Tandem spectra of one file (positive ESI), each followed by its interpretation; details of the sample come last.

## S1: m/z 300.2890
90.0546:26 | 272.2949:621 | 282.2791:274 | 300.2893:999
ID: C18H38NO2+; most likely C18H37NO2 as [M+H]+. No structure assigned. Estimated probability 0.77. It comes off at 515 s.
Peak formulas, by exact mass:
  m/z 300.2893 precursor
  m/z 282.2791 C18H36NO+ loss of H2O
  m/z 272.2949 C17H38NO+ loss of CO
  m/z 90.0546 C3H8NO2+

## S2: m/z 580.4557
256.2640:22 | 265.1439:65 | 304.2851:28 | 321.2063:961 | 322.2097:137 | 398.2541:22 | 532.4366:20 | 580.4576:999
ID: Tentative formulas, best first: C34H62NO6+ (score 0.87, explains 84%). If C34H62NO6+: main product ions: 321.2063 C19H29O4+, 265.1439 C15H21O4+. It comes off at 515 s.

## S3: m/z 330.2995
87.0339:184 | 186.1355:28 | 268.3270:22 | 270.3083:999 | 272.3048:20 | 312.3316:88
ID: Best ion formula, uncertain: C19H40NO3+. Much of the strong signal is not assigned to this ion. It comes off at 521 s.

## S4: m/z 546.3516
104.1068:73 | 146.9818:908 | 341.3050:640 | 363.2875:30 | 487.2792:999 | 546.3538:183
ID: Likely the lipid LPC 18:0 (C26H54NO7P, [M+Na]+). Estimated probability 0.74. It comes off at 521 s.
Peak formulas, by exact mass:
  m/z 546.3538 precursor
  m/z 487.2792 C23H45NaO7P+ loss of C3H9N
  m/z 341.3050 C21H41O3+
  m/z 146.9818 C2H5NaO4P+
  m/z 104.1068 C5H14NO+

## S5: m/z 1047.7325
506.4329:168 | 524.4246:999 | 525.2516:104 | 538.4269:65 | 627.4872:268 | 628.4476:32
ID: Composition C52H109N2O14P2+; not identified further. This scan alone may not settle the call. Much of the strong signal is not assigned to this ion. It comes off at 538 s.

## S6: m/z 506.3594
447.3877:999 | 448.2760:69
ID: Composition C26H53NO6P+; not identified further. This scan alone may not settle the call. It comes off at 539 s.

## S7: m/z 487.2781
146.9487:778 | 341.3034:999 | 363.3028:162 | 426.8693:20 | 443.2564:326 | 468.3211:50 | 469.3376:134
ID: Best ion formula, uncertain: C23H45NaO7P+. This scan alone may not settle the call. It comes off at 543 s.

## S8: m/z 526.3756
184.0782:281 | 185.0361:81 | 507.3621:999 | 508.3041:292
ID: Best ion formula, uncertain: C26H55NO7P+. What was isolated is the M+2 isotope of that ion. It comes off at 545 s.

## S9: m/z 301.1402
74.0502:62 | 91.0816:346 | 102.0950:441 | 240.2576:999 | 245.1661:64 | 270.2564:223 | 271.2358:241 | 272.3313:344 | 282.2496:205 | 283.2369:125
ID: Best ion formula, uncertain: C16H22NaO4+. Much of the strong signal is not assigned to this ion. It comes off at 546 s.

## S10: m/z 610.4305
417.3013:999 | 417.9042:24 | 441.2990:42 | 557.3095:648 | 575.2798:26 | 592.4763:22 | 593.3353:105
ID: Composition C34H60NO8+; not identified further. This scan alone may not settle the call. It comes off at 561 s.

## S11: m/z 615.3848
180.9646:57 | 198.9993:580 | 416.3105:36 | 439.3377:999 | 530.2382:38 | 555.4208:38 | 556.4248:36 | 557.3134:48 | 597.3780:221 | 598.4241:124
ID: Best ion formula, uncertain: C34H56NaO8+. Estimated probability 0.52. It comes off at 565 s.
Peak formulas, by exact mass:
  m/z 597.3780 C34H54NaO7+ loss of H2O
  m/z 439.3377 C24H48NaO5+

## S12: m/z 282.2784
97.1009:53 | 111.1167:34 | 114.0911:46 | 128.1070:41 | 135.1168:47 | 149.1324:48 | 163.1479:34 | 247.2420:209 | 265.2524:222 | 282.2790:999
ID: A weak lead: FA 18:1 amide, C18H35NO, [M+H]+. Estimated probability 0.55. It comes off at 571 s.
Peak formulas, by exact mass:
  m/z 282.2790 precursor
  m/z 265.2524 C18H33O+ loss of NH3
  m/z 247.2420 C18H31+ loss of H2O + NH3
  m/z 149.1324 C11H17+
  m/z 135.1168 C10H15+
  m/z 128.1070 C7H14NO+
  m/z 114.0911 C6H12NO+
  m/z 111.1167 C8H15+
  m/z 97.1009 C7H13+

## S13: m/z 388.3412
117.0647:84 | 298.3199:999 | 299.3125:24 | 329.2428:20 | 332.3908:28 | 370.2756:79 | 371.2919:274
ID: Best ion formula, uncertain: C22H46NO4+. This scan alone may not settle the call. Much of the strong signal is not assigned to this ion. It comes off at 573 s.

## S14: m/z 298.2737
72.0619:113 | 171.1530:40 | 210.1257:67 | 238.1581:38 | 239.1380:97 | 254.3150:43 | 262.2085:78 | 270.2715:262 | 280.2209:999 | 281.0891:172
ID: Best ion formula, uncertain: C18H36NO2+. Much of the strong signal is not assigned to this ion. It comes off at 577 s.

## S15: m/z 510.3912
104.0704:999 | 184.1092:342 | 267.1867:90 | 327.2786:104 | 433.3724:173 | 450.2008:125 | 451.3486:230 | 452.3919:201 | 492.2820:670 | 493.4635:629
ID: Best ion formula, uncertain: C26H57NO6P+. It comes off at 591 s.

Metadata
Source: Homo sapiens
This injection: method: LC-MS positive mode, Orbitrap Velos, CSH column; material: plasma; extract: modified Folch chloroform/methanol
Study: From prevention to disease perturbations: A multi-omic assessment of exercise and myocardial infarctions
